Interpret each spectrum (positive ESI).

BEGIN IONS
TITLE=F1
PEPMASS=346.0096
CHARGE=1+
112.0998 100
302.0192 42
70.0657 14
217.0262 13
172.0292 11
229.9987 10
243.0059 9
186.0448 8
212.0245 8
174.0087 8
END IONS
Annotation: Mass differences fit CO2 to 302.0192. tR 19 s.

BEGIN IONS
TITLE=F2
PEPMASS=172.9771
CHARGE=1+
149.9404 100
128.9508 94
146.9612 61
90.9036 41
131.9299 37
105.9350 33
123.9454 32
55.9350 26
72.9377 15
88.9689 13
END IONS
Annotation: Likely inorganic or metal-containing ion. Estimated probability 0.80. tR 20 s.

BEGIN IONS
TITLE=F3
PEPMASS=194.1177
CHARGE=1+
194.1173 100 C11H16NO2+ (precursor)
135.0440 47 C8H7O2+
58.0658 14 C3H8N+
188.9247 5
174.0116 3
77.0760 3
107.0492 2 C7H7O+
138.0202 2
137.0479 2
51.9262 1
END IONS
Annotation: Likely formula C11H16NO2 ([M]+, ion C11H16NO2+). Estimated probability 0.77. tR 25 s.
Chance of each structure for C11H16NO2 [M]+: (4-carboxyphenyl)methyl-trimethylazanium, C[N+](C)(C)Cc1ccc(C(=O)O)cc1 (0.48); (3-carboxyphenyl)methyl-trimethylazanium, C[N+](C)(C)Cc1cccc(C(=O)O)c1 (0.03); none of these (0.49)

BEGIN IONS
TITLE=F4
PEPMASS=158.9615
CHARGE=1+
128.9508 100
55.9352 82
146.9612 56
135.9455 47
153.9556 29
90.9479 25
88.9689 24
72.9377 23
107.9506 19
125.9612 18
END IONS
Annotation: Likely inorganic or metal-containing ion. Estimated probability 0.80. tR 34 s.

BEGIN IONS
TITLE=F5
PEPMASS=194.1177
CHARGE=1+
194.1174 100 C11H16NO2+ (precursor)
135.0440 50 C8H7O2+
58.0659 16 C3H8N+
107.0490 3 C7H7O+
188.9246 2
77.0599 2
139.9700 2
76.9217 1
59.0738 1
50.0604 1
END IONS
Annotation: Tentatively (4-carboxyphenyl)methyl-trimethylazanium, C[N+](C)(C)Cc1ccc(C(=O)O)cc1 (C11H16NO2, [M]+). Estimated probability 0.57. tR 104 s.
Chance of each structure for C11H16NO2 [M]+: (4-carboxyphenyl)methyl-trimethylazanium, C[N+](C)(C)Cc1ccc(C(=O)O)cc1 (0.57); (3-carboxyphenyl)methyl-trimethylazanium, C[N+](C)(C)Cc1cccc(C(=O)O)c1 (0.06); none of these (0.37)

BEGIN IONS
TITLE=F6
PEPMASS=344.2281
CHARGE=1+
89.0602 100 C4H9O2+
133.0859 57 C6H13O3+
327.1997 23
308.1574 14
177.1121 7 C8H17O4+
183.2066 6
107.0229 4
282.0123 4
153.0598 4
116.1523 4
END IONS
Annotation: Tentatively heptaethylene glycol, OCCOCCOCCOCCOCCOCCOCCO (C14H30O8, [M+NH4]+). Another ion of the same compound would help confirm this. Estimated probability 0.58. tR 129 s.

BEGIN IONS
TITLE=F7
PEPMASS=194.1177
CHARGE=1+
194.1174 100 C11H16NO2+ (precursor)
135.0440 52 C8H7O2+
58.0658 16 C3H8N+
77.0420 2
107.0491 2
188.9248 1
102.0147 1
96.0568 1
END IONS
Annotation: Tentatively (4-carboxyphenyl)methyl-trimethylazanium, C[N+](C)(C)Cc1ccc(C(=O)O)cc1 (C11H16NO2, [M]+). Estimated probability 0.58. tR 134 s.
Chance of each structure for C11H16NO2 [M]+: (4-carboxyphenyl)methyl-trimethylazanium, C[N+](C)(C)Cc1ccc(C(=O)O)cc1 (0.58); (3-carboxyphenyl)methyl-trimethylazanium, C[N+](C)(C)Cc1cccc(C(=O)O)c1 (0.06); none of these (0.36)

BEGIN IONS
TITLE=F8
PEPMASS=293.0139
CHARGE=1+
293.0136 100 C9H10N4NaO2S2+ (precursor)
160.0605 31 C7H9N2NaO+•
132.0656 22
77.0463 5
114.0559 3 C5H8NO2+
END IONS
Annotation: Likely sulfamethizole, Cc1nnc(NS(=O)(=O)c2ccc(N)cc2)s1 (C9H10N4O2S2, [M+Na]+). Likely class: Benzene and substituted derivatives. Another ion of the same compound would help confirm this. Estimated probability 0.87. tR 139 s.

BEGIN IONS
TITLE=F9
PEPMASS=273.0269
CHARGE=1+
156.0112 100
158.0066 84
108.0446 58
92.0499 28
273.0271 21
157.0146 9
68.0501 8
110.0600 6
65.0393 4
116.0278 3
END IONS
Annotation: By mass alone: 110.0600 C6H8NO+, 108.0446 C6H6NO+, 92.0499 C6H6N+. tR 144 s.

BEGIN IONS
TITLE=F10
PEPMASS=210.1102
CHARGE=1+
210.1099 100 C9H17NNaO3+ (precursor)
168.0765 14
77.0496 11
78.0343 6 C5H4N+
56.9715 6
END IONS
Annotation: Likely formula C9H17NO3 ([M+Na]+, ion C9H17NNaO3+). Estimated probability 0.77. tR 144 s.
Chance of each structure for C9H17NO3 [M+Na]+: Pivagabine, CC(C)(C)C(=O)NCCCC(=O)O (0.27); 8-amino-7-oxononanoic acid, CC(N)C(=O)CCCCCC(=O)O (0.05); none of these (0.68)

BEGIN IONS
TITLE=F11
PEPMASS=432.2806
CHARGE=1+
89.0602 100 C4H9O2+ from *CCOCCO
133.0859 66 C6H13O3+ from *CCOCCOCCO
177.1120 19 C8H17O4+ from *CCOCCOCCOCCO
415.2548 13 C18H39O10+
308.1650 6
87.0448 4 C4H7O2+
77.0424 4
77.0386 4
353.8379 4
94.0583 3
END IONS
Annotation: Likely Nonaethylene glycol, OCCOCCOCCOCCOCCOCCOCCOCCOCCO (C18H38O10, [M+NH4]+). Likely class: Organooxygen compounds. Estimated probability 0.87. tR 147 s.
Chance of each structure for C18H38O10 [M+NH4]+: Nonaethylene glycol, OCCOCCOCCOCCOCCOCCOCCOCCOCCO (0.87); none of these (0.13)

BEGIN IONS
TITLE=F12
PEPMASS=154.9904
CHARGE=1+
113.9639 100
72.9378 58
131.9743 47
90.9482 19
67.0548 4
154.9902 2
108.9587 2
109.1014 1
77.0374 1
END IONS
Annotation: Likely inorganic or metal-containing ion. Estimated probability 0.80. tR 153 s.

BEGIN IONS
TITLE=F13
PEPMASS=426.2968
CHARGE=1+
426.2955 100 C22H40N3O5+ (precursor)
213.1606 37 C11H21N2O2+
227.1753 23 C12H23N2O2+
308.1075 18
77.0287 7
214.1444 7 C11H20NO3+
141.0354 6
404.3670 6
202.2069 6
END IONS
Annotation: Best ion formula, uncertain: C22H40N3O5+. Estimated probability 0.65. tR 170 s.
Chance of each structure for C22H39N3O5 [M+H]+: CC(C)C(NC(=O)OCC(C)(C)C)C(=O)NC1CCCCCCCCNC(=O)C1=O (0.11); none of these (0.89)

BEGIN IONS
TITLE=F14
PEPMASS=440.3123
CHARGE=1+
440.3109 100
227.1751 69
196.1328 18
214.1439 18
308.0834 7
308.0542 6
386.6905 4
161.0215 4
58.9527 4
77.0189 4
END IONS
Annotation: Ranked ion formulas (unconfirmed): C23H42N3O5+ (score 0.39, explains 47%). tR 179 s.

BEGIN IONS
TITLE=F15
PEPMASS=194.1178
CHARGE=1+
194.1174 100 C11H16NO2+ (precursor)
135.0440 51 C8H7O2+
58.0659 16 C3H8N+
107.0494 3 C7H7O+
77.0210 2
188.9229 2
84.9597 1
67.9595 1
55.9423 1
END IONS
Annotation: Tentatively (4-carboxyphenyl)methyl-trimethylazanium, C[N+](C)(C)Cc1ccc(C(=O)O)cc1 (C11H16NO2, [M]+). Estimated probability 0.58. tR 180 s.
Chance of each structure for C11H16NO2 [M]+: (4-carboxyphenyl)methyl-trimethylazanium, C[N+](C)(C)Cc1ccc(C(=O)O)cc1 (0.58); (3-carboxyphenyl)methyl-trimethylazanium, C[N+](C)(C)Cc1cccc(C(=O)O)c1 (0.06); none of these (0.36)

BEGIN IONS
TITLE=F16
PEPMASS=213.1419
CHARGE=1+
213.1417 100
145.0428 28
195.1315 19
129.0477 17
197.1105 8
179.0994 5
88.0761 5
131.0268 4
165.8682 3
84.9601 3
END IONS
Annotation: Mass differences fit H2O to 195.1315. tR 190 s.

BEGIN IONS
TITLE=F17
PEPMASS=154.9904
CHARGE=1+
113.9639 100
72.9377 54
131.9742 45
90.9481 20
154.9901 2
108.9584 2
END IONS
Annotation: Likely inorganic or metal-containing ion. Estimated probability 0.80. tR 199 s.

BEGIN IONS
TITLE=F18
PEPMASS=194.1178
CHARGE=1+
194.1174 100 C11H16NO2+ (precursor)
135.0441 50 C8H7O2+
58.0659 19 C3H8N+
166.1588 3
107.0492 3 C7H7O+
77.0081 2
77.0039 2
81.0705 2
79.0548 2
111.9686 2
END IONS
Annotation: Tentatively (4-carboxyphenyl)methyl-trimethylazanium, C[N+](C)(C)Cc1ccc(C(=O)O)cc1 (C11H16NO2, [M]+). Estimated probability 0.57. tR 210 s.
Chance of each structure for C11H16NO2 [M]+: (4-carboxyphenyl)methyl-trimethylazanium, C[N+](C)(C)Cc1ccc(C(=O)O)cc1 (0.57); (3-carboxyphenyl)methyl-trimethylazanium, C[N+](C)(C)Cc1cccc(C(=O)O)c1 (0.06); none of these (0.37)

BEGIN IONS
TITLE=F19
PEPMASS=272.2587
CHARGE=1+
272.2582 100 C16H34NO2+ (precursor)
87.0446 23 C4H7O2+
186.2214 20 C12H28N+
77.0011 4
230.1398 4
84.9601 3
132.1023 2 C6H14NO2+
77.9893 2
217.9749 2
89.0311 2
END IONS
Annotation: [M]+ of C16H34NO2; probably 3-carboxypropyl-decyl-dimethylazanium, CCCCCCCCCC[N+](C)(C)CCCC(=O)O or a near isomer. Likely class: Fatty Acyls. Estimated probability 0.74. tR 235 s.
Chance of each structure for C16H34NO2 [M]+: 3-carboxypropyl-decyl-dimethylazanium, CCCCCCCCCC[N+](C)(C)CCCC(=O)O (0.74); none of these (0.26)

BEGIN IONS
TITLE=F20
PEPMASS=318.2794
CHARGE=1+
318.2783 100 C21H36NO+ (precursor)
91.0545 30 C7H7+
226.2164 20 C14H28NO+
308.0107 11
58.0659 10 C3H8N+
240.8780 6
308.9844 5
80.9488 5
147.9784 5
77.0003 4
END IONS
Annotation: Ion formula C21H36NO+; adduct and structure open. A better scan would help confirm this. Estimated probability 0.98. tR 242 s.

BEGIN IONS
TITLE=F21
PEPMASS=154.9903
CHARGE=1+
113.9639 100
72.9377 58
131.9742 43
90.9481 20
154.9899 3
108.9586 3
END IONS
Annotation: Likely inorganic or metal-containing ion. Estimated probability 0.80. tR 246 s.

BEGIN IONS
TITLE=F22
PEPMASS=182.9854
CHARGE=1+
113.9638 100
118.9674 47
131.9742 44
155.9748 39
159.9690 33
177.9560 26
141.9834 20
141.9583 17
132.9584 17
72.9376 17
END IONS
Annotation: Likely inorganic or metal-containing ion. Estimated probability 0.80. tR 248 s.

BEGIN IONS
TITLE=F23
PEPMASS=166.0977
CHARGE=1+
124.0870 100 C6H10N3+
142.9668 41
166.0973 32 C8H12N3O+ (precursor)
115.9641 13
125.0709 9 C6H9N2O+
116.9721 5
133.9744 4
84.0448 4
84.9601 3
125.0818 2
END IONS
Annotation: Likely formula C8H11N3O ([M+H]+, ion C8H12N3O+). Estimated probability 0.88. tR 250 s.
Chance of each structure for C8H11N3O [M+H]+: N-(2,5-dimethylpyrimidin-4-yl)acetamide, CC(=O)Nc1nc(C)ncc1C (in silico) (0.08); N-(4,6-dimethylpyrimidin-2-yl)acetamide, CC(=O)Nc1nc(C)cc(C)n1 (0.04); none of these (0.88)

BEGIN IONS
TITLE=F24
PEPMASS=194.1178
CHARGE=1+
194.1174 100 C11H16NO2+ (precursor)
135.0441 53 C8H7O2+
58.0659 15 C3H8N+
111.9685 4
107.0494 4 C7H7O+
129.9788 2
108.9141 2
61.0400 2
168.9457 2
191.2464 1
END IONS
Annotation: Tentatively (4-carboxyphenyl)methyl-trimethylazanium, C[N+](C)(C)Cc1ccc(C(=O)O)cc1 (C11H16NO2, [M]+). Estimated probability 0.58. tR 256 s.
Chance of each structure for C11H16NO2 [M]+: (4-carboxyphenyl)methyl-trimethylazanium, C[N+](C)(C)Cc1ccc(C(=O)O)cc1 (0.58); (3-carboxyphenyl)methyl-trimethylazanium, C[N+](C)(C)Cc1cccc(C(=O)O)c1 (0.06); none of these (0.36)

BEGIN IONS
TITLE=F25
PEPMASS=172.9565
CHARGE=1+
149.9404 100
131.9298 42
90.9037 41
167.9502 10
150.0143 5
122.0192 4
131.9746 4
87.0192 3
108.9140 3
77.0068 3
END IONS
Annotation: Likely inorganic or metal-containing ion. Estimated probability 0.80. tR 258 s.

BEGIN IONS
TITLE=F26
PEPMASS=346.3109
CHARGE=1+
346.3106 100 C23H40NO+ (precursor)
91.0548 46 C7H7+
254.2474 18 C16H32NO+
58.0658 15 C3H8N+
307.9868 11
307.2906 5
END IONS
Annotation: Tentatively CC(=O)CCCCCCCCCCCC[N+](C)(C)Cc1ccccc1 or a related isomer (C23H40NO, [M]+). Likely class: Benzene and substituted derivatives. Estimated probability 0.61. tR 270 s.
Chance of each structure for C23H40NO [M]+: CC(=O)CCCCCCCCCCCC[N+](C)(C)Cc1ccccc1 (0.61); none of these (0.39)

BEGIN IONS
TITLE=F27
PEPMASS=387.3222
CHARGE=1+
115.0868 100 C5H11N2O+
70.0658 27 C4H8N+
369.3114 13 C21H41N2O3+
116.0707 10 C5H10NO2+
351.2997 9
387.3205 6 C21H43N2O4+ (precursor)
308.0217 5
133.0970 3
77.0068 3
308.0556 3
END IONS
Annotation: Tentatively 3-hydroxyhexadecanoyl ornithine, CCCCCCCCCCCCCC(O)CC(=O)NC(CCCN)C(=O)O or a related isomer (C21H42N2O4, [M+H]+). Likely class: Carboxylic acids and derivatives. Estimated probability 0.56. tR 274 s.
Chance of each structure for C21H42N2O4 [M+H]+: 3-hydroxyhexadecanoyl ornithine, CCCCCCCCCCCCCC(O)CC(=O)NC(CCCN)C(=O)O (0.56); none of these (0.44)

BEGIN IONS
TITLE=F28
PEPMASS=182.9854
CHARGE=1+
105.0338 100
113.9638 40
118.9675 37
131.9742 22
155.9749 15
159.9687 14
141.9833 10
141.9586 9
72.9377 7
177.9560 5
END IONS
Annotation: Likely inorganic or metal-containing ion. Estimated probability 0.80. tR 278 s.

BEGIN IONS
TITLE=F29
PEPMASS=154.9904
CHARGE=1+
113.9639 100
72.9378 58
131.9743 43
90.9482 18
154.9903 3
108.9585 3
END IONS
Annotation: Likely inorganic or metal-containing ion. Estimated probability 0.80. tR 291 s.

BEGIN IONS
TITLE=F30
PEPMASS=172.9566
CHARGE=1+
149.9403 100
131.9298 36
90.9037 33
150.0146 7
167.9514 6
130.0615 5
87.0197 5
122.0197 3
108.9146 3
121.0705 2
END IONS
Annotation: Likely inorganic or metal-containing ion. Estimated probability 0.80. tR 309 s.

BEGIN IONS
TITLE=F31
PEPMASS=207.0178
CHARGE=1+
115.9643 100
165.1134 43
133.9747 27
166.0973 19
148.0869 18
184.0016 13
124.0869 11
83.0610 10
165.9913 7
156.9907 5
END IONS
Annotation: No annotation. tR 315 s.

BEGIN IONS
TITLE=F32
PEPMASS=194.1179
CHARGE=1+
194.1173 100 C11H16NO2+ (precursor)
135.0440 55 C8H7O2+
58.0659 17 C3H8N+
111.9681 5
107.0493 3 C7H7O+
77.0009 3
150.9353 2
129.9785 2
59.0372 1
54.9314 1
END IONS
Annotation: Tentatively (4-carboxyphenyl)methyl-trimethylazanium, C[N+](C)(C)Cc1ccc(C(=O)O)cc1 (C11H16NO2, [M]+). Estimated probability 0.58. tR 317 s.
Chance of each structure for C11H16NO2 [M]+: (4-carboxyphenyl)methyl-trimethylazanium, C[N+](C)(C)Cc1ccc(C(=O)O)cc1 (0.58); (3-carboxyphenyl)methyl-trimethylazanium, C[N+](C)(C)Cc1cccc(C(=O)O)c1 (0.06); none of these (0.36)

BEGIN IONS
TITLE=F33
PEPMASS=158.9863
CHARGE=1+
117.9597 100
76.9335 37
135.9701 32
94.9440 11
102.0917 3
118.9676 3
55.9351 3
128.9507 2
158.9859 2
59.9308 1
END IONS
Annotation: Likely inorganic or metal-containing ion. Estimated probability 0.80. tR 333 s.

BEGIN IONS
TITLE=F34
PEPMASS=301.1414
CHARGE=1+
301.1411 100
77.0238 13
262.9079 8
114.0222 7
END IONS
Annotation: Best ion formula, uncertain: C16H22NaO4+. tR 336 s.

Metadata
Acquired on: Q Exactive
Method: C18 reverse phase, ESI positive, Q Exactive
Run type: blank
Dataset: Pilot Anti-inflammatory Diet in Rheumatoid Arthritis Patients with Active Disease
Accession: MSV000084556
